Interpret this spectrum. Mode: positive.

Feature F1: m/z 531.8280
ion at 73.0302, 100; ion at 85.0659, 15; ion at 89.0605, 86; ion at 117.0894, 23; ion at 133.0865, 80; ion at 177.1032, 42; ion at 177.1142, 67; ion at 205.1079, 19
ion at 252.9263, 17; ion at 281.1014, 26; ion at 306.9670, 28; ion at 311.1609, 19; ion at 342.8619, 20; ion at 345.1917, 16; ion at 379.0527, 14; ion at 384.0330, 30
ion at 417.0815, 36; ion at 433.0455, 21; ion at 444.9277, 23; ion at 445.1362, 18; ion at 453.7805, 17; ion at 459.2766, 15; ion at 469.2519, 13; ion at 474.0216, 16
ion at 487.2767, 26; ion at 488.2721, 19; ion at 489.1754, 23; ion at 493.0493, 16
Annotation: Mass differences fit C6H6 to 453.7805. Small ions: 133.0865 C6H13O3+, 89.0605 C4H9O2+. Often a marker: 133.0865 (polyethylene glycol unit), 89.0605 (polyethylene glycol unit); isomers are possible. tR 3.8 min.

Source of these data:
Organism listed for the study: Lecanicillium psalliotae
MS platform: Xevo TQ MS
Study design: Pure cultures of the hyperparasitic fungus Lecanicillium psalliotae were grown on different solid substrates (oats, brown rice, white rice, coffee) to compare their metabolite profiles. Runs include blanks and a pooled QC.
Run details: strain: H35
Project: L psaliote H35 pure compared on three substrates
Repository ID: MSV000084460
